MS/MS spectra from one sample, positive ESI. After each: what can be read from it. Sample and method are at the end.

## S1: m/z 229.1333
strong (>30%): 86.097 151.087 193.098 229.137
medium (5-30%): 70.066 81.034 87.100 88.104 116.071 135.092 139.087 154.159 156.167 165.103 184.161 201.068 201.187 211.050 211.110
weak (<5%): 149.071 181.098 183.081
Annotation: Mass differences fit C6H6 to 151.087. Small ions: 165.103 C9H13N2O+, 154.159 C10H20N+, 151.087 C8H11N2O+, 139.087 C7H11N2O+, 135.092 C8H11N2+, 86.097 C5H12N+, 81.034 C5H5O+, 70.066 C4H8N+. It comes off at 9.9 min.

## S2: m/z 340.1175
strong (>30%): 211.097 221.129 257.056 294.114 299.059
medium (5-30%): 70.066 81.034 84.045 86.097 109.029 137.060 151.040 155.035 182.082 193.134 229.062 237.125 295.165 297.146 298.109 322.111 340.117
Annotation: Ion formula probably C19H18NO5+. Another ion of the same compound would help confirm this. It comes off at 9.9 min.

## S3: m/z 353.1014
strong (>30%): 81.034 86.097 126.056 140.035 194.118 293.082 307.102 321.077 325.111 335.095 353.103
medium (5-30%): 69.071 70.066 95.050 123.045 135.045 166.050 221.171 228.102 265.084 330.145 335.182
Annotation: Mass differences fit CH4O to 321.077, C2H4O2 to 293.082. Small ions: 140.035 C6H6NO3+, 126.056 C6H8NO2+, 123.045 C7H7O2+, 95.050 C6H7O+, 86.097 C5H12N+, 81.034 C5H5O+, 70.066 C4H8N+, 69.071 C5H9+. It comes off at 9.9 min.

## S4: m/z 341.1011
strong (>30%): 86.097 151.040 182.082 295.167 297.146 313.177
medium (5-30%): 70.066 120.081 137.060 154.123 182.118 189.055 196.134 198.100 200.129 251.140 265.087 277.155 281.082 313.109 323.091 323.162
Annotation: Mass differences fit H2O to 323.091, C2H4O2 to 281.082. Small ions: 154.123 C9H16NO+, 120.081 C8H10N+, 86.097 C5H12N+, 70.066 C4H8N+. It comes off at 9.9 min.

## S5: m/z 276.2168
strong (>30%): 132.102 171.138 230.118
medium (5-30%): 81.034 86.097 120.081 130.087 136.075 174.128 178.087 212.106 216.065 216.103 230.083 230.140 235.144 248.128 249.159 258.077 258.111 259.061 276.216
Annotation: Ion C14H30NO4+, likely [M+H]+ of C14H29NO4; structure open. Estimated probability 0.76. It comes off at 9.9 min.
Annotated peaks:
- m/z 81.034 C5H5O+
- m/z 86.097 C5H12N+
- m/z 120.081 C8H10N+
- m/z 130.087 C6H12NO2+
- m/z 132.102 C6H14NO2+
- m/z 136.075 C8H10NO+
- m/z 171.138 C10H19O2+
- m/z 174.128 C12H16N+
- m/z 276.216 precursor

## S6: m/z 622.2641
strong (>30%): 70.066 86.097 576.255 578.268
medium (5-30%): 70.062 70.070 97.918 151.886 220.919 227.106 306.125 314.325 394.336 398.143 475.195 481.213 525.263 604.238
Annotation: Small ions: 86.097 C5H12N+, 70.066 C4H8N+. It comes off at 9.9 min.

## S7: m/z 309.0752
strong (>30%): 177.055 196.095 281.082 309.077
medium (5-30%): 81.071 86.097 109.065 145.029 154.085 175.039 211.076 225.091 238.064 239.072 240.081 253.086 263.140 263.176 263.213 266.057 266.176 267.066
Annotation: Mass differences fit CO to 281.082, C2H2O to 267.066. Small ions: 109.065 C7H9O+, 86.097 C5H12N+, 81.071 C6H9+. Formula candidates: C10H17N2O7S+ (57% of fragment height). It comes off at 9.9 min.

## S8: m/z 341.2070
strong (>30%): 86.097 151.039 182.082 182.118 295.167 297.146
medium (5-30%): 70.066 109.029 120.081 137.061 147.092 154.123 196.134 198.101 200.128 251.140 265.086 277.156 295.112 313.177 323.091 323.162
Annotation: Ion C17H29N2O5+, likely [M+H]+ of C17H28N2O5; structure open. Estimated probability 0.80. It comes off at 9.9 min.
Annotated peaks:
- m/z 70.066 C4H8N+
- m/z 86.097 C5H12N+
- m/z 109.029 C6H5O2+
- m/z 120.081 C8H10N+
- m/z 137.061 C8H9O2+
- m/z 147.092 C9H11N2+
- m/z 151.039 C8H7O3+
- m/z 154.123 C9H16NO+
- m/z 182.082 C9H12NO3+
- m/z 182.118 C10H16NO2+
- m/z 196.134 C11H18NO2+
- m/z 198.101 C9H14N2O3+•
- m/z 251.140 C13H19N2O3+
- m/z 277.156 C15H21N2O3+
- m/z 295.167 C15H23N2O4+
- m/z 297.146 C14H21N2O5+
- m/z 313.177 C15H25N2O5+

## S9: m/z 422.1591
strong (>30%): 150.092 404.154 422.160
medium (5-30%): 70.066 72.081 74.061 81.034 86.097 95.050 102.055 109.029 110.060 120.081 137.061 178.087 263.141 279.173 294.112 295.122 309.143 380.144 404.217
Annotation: Small ions: 150.092 C9H12NO+, 137.061 C8H9O2+, 120.081 C8H10N+, 110.060 C6H8NO+, 109.029 C6H5O2+, 102.055 C4H8NO2+, 95.050 C6H7O+, 86.097 C5H12N+, 81.034 C5H5O+, 74.061 C3H8NO+, 72.081 C4H10N+, 70.066 C4H8N+. It comes off at 9.9 min.

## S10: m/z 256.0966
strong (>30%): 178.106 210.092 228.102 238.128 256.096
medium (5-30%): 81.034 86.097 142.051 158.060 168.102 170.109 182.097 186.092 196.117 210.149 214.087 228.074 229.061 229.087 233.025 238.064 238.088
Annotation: Mass differences fit CO to 228.102, C2H2O to 214.087, CH2O2 to 210.092, C2H2O3 to 182.097. Small ions: 142.051 C6H8NO3+, 86.097 C5H12N+, 81.034 C5H5O+. It comes off at 10.0 min.

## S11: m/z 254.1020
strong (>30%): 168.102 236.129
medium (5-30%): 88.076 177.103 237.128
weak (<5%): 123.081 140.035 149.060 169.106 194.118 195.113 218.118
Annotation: Ion formula probably C12H16NO5+. Another ion of the same compound would help confirm this. Estimated probability 0.78. It comes off at 10.0 min.
Annotated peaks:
- m/z 88.076 C4H10NO+
- m/z 168.102 C9H14NO2+

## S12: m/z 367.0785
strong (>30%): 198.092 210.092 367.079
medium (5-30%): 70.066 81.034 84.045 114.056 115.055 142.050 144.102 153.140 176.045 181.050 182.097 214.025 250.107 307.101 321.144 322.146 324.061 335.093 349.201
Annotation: Ion formula probably C18H16NaO7+. Another ion of the same compound would help confirm this. It comes off at 10.0 min.

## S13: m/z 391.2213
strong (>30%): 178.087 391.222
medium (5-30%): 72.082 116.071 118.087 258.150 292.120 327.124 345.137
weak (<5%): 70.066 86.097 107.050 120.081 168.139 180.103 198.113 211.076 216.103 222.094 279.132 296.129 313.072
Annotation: Small ions: 118.087 C5H12NO2+, 116.071 C5H10NO2+, 72.082 C4H10N+. It comes off at 10.0 min.

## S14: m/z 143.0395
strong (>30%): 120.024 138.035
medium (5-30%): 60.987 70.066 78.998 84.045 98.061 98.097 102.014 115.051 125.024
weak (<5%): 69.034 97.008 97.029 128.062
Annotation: Small ions: 98.061 C5H8NO+, 84.045 C4H6NO+, 70.066 C4H8N+. It comes off at 10.0 min.

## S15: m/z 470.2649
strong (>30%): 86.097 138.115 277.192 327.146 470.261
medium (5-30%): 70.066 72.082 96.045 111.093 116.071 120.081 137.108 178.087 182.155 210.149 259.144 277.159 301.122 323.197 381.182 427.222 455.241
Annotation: Small ions: 137.108 C8H13N2+, 120.081 C8H10N+, 116.071 C5H10NO2+, 111.093 C6H11N2+, 96.045 C5H6NO+, 86.097 C5H12N+, 72.082 C4H10N+, 70.066 C4H8N+. It comes off at 10.0 min.

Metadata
Source given for the study: cereal vinegar sediment (food)
MS platform: Q Exactive HF-X
Material: cereal vinegar sediment
Extract: 80% methanol
Method: positive mode, HSS T3, Q Exactive HF-X
Data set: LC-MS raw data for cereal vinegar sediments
